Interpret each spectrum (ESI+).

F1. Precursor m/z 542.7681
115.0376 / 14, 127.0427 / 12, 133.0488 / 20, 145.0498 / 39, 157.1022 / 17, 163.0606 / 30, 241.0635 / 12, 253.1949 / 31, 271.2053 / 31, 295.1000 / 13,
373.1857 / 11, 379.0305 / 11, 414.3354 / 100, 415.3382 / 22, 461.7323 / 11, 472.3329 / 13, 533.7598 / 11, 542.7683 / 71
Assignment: Small ions: 157.1022 C12H13+. RT 3.4 min.

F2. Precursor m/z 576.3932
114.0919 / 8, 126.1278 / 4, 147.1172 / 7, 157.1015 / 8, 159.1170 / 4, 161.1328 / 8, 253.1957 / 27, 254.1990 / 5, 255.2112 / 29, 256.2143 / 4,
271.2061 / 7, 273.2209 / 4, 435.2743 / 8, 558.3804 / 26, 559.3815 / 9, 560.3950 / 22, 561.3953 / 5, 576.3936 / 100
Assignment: [M+H]+ of C33H53NO7; a weak lead is 3beta-{O-glucopyranosyloxy}-22alphaN-spirosol-5-ene, CC1CCC2(NC1)OC1CC3C4CC=C5CC(OC6OC(CO)C(O)C(O)C6O)CCC5(C)C4CCC3(C)C1C2C or something close to it. Confidence 0.58. RT 3.4 min.
Fragment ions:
114.0919 = C6H12NO+
126.1278 = C8H16N+
147.1172 = C11H15+
157.1015 = C12H13+
159.1170 = C12H15+
161.1328 = C12H17+
253.1957 = C19H25+
255.2112 = C19H27+
271.2061 = C19H27O+
273.2209 = C19H29O+
435.2743 = C25H39O6+
558.3804 = C33H52NO6+
576.3936 = precursor
Chance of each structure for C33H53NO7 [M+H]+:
3beta-{O-glucopyranosyloxy}-22alphaN-spirosol-5-ene, CC1CCC2(NC1)OC1CC3C4CC=C5CC(OC6OC(CO)C(O)C(O)C6O)CCC5(C)C4CCC3(C)C1C2C (58%)
CC1CC(O)C2C(C)C3C(CC4C5CC=C6CC(OC7OC(CO)C(O)C(O)C7O)CCC6(C)C5CCC43C)N2C1 (4%)
something else (38%)

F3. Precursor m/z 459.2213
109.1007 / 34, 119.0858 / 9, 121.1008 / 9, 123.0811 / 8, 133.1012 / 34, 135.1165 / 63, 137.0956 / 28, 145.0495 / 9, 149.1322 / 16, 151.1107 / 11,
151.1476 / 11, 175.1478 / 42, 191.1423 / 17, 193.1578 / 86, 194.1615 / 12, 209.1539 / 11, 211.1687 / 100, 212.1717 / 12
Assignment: [M+H]+ of C22H34O10; a weak lead is CC1=CC(=O)CC(C)(C)C1CCC(C)OC1OC(COC(=O)CC(=O)O)C(O)C(O)C1O or something close to it. Class: Fatty Acyls. Confidence 0.67. RT 3.3 min.
Fragment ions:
109.1007 = C8H13+
119.0858 = C9H11+
121.1008 = C9H13+
123.0811 = C8H11O+
133.1012 = C10H13+
135.1165 = C10H15+
137.0956 = C9H13O+
145.0495 = C6H9O4+
149.1322 = C11H17+
151.1107 = C10H15O+
151.1476 = C11H19+
175.1478 = C13H19+
191.1423 = C13H19O+
193.1578 = C13H21O+
209.1539 = C13H21O2+
211.1687 = C13H23O2+
Chance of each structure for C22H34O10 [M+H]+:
CC1=CC(=O)CC(C)(C)C1CCC(C)OC1OC(COC(=O)CC(=O)O)C(O)C(O)C1O (67%)
something else (33%)

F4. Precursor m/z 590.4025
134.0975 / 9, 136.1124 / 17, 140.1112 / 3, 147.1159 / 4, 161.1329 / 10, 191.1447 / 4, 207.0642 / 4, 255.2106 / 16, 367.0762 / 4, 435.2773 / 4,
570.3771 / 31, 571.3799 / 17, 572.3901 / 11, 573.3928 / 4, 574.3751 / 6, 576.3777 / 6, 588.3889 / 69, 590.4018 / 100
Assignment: Small ions: 161.1329 C12H17+, 136.1124 C9H14N+, 134.0975 C9H12N+. RT 3.3 min.

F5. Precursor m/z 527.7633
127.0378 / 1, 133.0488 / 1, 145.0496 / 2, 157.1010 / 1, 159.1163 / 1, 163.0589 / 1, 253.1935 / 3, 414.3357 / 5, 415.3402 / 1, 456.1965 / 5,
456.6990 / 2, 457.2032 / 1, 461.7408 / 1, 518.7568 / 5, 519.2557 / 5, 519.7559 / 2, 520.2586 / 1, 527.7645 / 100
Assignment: Small ions: 159.1163 C12H15+, 157.1010 C12H13+. RT 3.4 min.

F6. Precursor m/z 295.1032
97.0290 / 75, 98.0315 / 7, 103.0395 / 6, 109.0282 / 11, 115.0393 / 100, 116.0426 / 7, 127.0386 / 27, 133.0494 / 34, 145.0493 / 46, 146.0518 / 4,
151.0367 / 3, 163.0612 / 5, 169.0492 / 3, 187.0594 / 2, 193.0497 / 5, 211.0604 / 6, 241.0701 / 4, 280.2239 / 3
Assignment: Ion C11H19O9+, likely [M+H]+ of C11H18O9; structure open. Confidence 0.82. RT 3.4 min.
Fragment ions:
97.0290 = C5H5O2+
103.0395 = C4H7O3+
109.0282 = C6H5O2+
115.0393 = C5H7O3+
127.0386 = C6H7O3+
133.0494 = C5H9O4+
145.0493 = C6H9O4+
163.0612 = C6H11O5+
193.0497 = C10H9O4+
211.0604 = C10H11O5+
Chance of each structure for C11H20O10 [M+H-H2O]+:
Vicianose, OC1COC(OCC2OC(O)C(O)C(O)C2O)C(O)C1O (12%)
something else (88%)

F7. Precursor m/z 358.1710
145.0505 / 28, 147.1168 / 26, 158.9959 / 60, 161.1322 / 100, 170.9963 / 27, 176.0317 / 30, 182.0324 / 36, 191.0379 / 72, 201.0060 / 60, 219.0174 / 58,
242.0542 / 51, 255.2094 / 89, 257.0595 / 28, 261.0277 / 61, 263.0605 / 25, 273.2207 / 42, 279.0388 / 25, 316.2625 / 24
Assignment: Small ions: 161.1322 C12H17+, 147.1168 C11H15+. RT 3.5 min.

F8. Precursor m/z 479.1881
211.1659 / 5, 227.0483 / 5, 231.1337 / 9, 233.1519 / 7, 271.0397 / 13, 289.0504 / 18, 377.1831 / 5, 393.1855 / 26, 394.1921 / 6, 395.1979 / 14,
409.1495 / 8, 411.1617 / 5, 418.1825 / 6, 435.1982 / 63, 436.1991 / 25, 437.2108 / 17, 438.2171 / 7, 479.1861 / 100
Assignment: The ion is C22H32NaO10+. A better scan would help confirm this. RT 3.3 min.

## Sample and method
Species: Solanum lycopersicum
Acquired on: maXis
Preparation in this study: Tissue extracted in 2:2:1 ethyl acetate:methanol:water with bead beating, dried, resuspended in 9:1 methanol:water; C18 Kinetex UHPLC, water/acetonitrile formic acid gradient, Bruker maXis QTOF ESI positive DDA.
Method: maXis QTOF, C18, positive mode
Material: petiole
Title: 3D Nightshade MaXis
Accession: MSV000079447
